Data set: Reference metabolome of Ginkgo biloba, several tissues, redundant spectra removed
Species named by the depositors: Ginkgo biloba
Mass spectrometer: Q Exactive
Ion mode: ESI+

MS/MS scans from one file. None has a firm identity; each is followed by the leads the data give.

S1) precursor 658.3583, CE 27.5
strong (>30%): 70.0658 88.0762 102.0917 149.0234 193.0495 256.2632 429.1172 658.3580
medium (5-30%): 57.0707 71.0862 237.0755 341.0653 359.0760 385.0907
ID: Formula candidates: C36H52NO10+ (score 0.62, explains 65%). If C36H52NO10+: fragment formulas: 429.1172 C22H21O9+, 359.0760 C18H15O8+, 341.0653 C18H13O7+, 256.2632 C16H34NO+, 237.0755 C12H13O5+, 193.0495 C10H9O4+, 149.0234 C8H5O3+, 71.0862 C5H11+, 57.0707 C4H9+.

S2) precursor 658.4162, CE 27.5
strong (>30%): 81.0705 [C6H9+] 201.1121 [C10H17O4+]
medium (5-30%): 55.0550 [C4H7+] 57.0343 [C3H5O+] 67.0549 [C5H7+] 79.0548 [C6H7+] 93.0702 [C7H9+] 95.0858 [C7H11+] 99.0811 [C6H11O+] 107.0859 [C8H11+] 127.0758 [C7H11O2+] 261.2218 [C18H29O+] 335.2582 [C21H35O3+] 461.3262 [C28H45O5+]
ID: C34H60NO11+; most likely C34H56O11 as [M+NH4]+. No structure assigned. Confidence 0.87.

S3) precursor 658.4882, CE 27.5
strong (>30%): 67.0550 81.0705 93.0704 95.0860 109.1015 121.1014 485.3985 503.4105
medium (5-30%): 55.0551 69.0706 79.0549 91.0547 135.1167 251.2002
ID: Small ions: 135.1167 C10H15+, 121.1014 C9H13+, 109.1015 C8H13+, 95.0860 C7H11+, 93.0704 C7H9+, 91.0547 C7H7+, 81.0705 C6H9+. Possible markers: 91.0547 (benzyl or tropylium).

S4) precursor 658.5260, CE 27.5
strong (>30%): 57.0707 [C4H9+] 67.0550 [C5H7+] 71.0862 [C5H11+] 81.0705 [C6H9+] 95.0860 [C7H11+] 313.2734 [C19H37O3+] 563.4677 [C35H63O5+ (C2H9NO3 lost)]
medium (5-30%): 55.0550 [C4H7+] 69.0705 [C5H9+] 83.0861 [C6H11+] 85.1017 [C6H13+] 93.0703 [C7H9+] 109.1015 [C8H13+] 325.2369 [C19H33O4+]
ID: Tentative composition C37H72NO8+. The call may need more than this one scan. Confidence 0.65.
Structure candidates for C37H68O8 [M+NH4]+, most likely first: 27% CCCCC(CC)C(=O)OCC(COC(=O)C(CC)CCCC)(COC(=O)C(CC)CCCC)COC(=O)C(CC)CCCC; 8% CCCC(CCC)C(=O)OCC(COC(=O)C(CCC)CCC)(COC(=O)C(CCC)CCC)COC(=O)C(CCC)CCC; 3% CC(C)C(C(=O)OCC(COC(=O)C(C(C)C)C(C)C)(COC(=O)C(C(C)C)C(C)C)COC(=O)C(C(C)C)C(C)C)C(C)C; 3% [3-octanoyloxy-2,2-bis(octanoyloxymethyl)propyl] octanoate, CCCCCCCC(=O)OCC(COC(=O)CCCCCCC)(COC(=O)CCCCCCC)COC(=O)CCCCCCC; 59% something else

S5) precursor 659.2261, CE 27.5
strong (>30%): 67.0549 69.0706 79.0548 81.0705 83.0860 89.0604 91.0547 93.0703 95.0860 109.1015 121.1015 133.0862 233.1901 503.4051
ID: Small ions: 133.0862 C6H13O3+, 121.1015 C9H13+, 109.1015 C8H13+, 95.0860 C7H11+, 93.0703 C7H9+, 91.0547 C7H7+, 83.0860 C6H11+, 79.0548 C6H7+. Possible markers: 133.0862 (polyethylene glycol unit), 91.0547 (benzyl or tropylium).

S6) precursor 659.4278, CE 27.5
strong (>30%): 476.2171 [C27H33NaO6+•] 477.2257 [C27H34NaO6+] 659.4282 [C40H60NaO6+ (precursor)]
medium (5-30%): 185.9423 204.0231 234.1818 311.7003 321.0371 [C16H10NaO6+] 378.0562 408.2711 433.2355 [C26H34NaO4+] 615.4360
weak (<5%): 112.0121
ID: Tentative composition C40H60NaO6+. Confidence 0.53.

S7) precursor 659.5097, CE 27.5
strong (>30%): 55.0550 [C4H7+] 57.0706 [C4H9+] 67.0549 [C5H7+] 69.0706 [C5H9+] 71.0863 [C5H11+] 81.0704 [C6H9+] 83.0861 [C6H11+] 93.0705 [C7H9+] 95.0860 [C7H11+] 109.1015 [C8H13+] 121.1014 [C9H13+] 327.2526 [C19H35O4+] 329.2665 581.4752
ID: Tentative composition C37H71O9+.

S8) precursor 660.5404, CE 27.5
strong (>30%): 57.0706 [C4H9+] 67.0549 [C5H7+] 71.0862 [C5H11+] 81.0703 [C6H9+] 95.0859 [C7H11+] 109.1015 [C8H13+] 229.1432 [C12H21O4+] 313.2723 467.3719
medium (5-30%): 55.0549 [C4H7+] 57.0342 [C3H5O+] 83.0860 [C6H11+] 85.1016 [C6H13+] 227.1261
ID: Tentatively CCCCCCCCCCCCCC(=O)OCC(COC(=O)CCCOCCO)OC(=O)CCCCCCCCCCCCC or a related isomer (C37H70O8, [M+NH4]+). Likely class: Glycerolipids. Confidence 0.52.

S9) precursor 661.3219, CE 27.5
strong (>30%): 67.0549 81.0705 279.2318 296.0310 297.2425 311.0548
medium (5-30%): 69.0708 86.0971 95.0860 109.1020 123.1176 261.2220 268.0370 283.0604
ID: Small ions: 95.0860 C7H11+.

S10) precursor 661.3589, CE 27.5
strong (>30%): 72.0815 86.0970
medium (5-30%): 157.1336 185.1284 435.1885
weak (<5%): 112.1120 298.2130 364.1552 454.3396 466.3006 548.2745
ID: Small ions: 157.1336 C8H17N2O+, 86.0970 C5H12N+. Possible markers: 86.0970 (leucine or isoleucine immonium).

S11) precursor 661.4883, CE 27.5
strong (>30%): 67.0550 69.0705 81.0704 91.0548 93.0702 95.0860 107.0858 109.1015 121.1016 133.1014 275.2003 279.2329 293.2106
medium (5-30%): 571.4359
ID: Small ions: 133.1014 C10H13+, 121.1016 C9H13+, 109.1015 C8H13+, 107.0858 C8H11+, 95.0860 C7H11+, 93.0702 C7H9+, 91.0548 C7H7+, 81.0704 C6H9+, 69.0705 C5H9+. Possible markers: 91.0548 (benzyl or tropylium).

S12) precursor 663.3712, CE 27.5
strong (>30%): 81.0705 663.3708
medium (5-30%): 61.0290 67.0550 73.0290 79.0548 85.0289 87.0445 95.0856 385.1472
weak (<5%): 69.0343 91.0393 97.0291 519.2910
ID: Small ions: 95.0856 C7H11+, 91.0393 C3H7O3+, 87.0445 C4H7O2+, 85.0289 C4H5O2+, 81.0705 C6H9+, 79.0548 C6H7+, 61.0290 C2H5O2+.

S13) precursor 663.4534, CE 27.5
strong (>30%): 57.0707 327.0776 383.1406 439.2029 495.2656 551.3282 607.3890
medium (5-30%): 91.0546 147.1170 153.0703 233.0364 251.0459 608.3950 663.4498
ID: Small ions: 153.0703 C12H9+, 147.1170 C11H15+, 91.0546 C7H7+.

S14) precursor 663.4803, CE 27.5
strong (>30%): 663.4807 [C37H68NaO8+ (precursor)]
medium (5-30%): 57.0707 [C4H9+] 291.1941 [C16H28NaO3+] 327.0793 351.2135 [C18H32NaO5+] 439.2029 495.2644
weak (<5%): 69.0706 [C5H9+] 71.0863 [C5H11+] 81.0704 [C6H9+] 95.0862 [C7H11+] 347.2200 [C19H32NaO4+] 551.3322 607.3912
ID: Tentative composition C37H68NaO8+. Confidence 0.83.

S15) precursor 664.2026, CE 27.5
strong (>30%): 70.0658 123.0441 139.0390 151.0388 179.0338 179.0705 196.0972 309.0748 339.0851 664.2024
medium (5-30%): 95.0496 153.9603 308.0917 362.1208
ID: Small ions: 151.0388 C8H7O3+, 139.0390 C7H7O3+, 123.0441 C7H7O2+, 95.0496 C6H7O+.
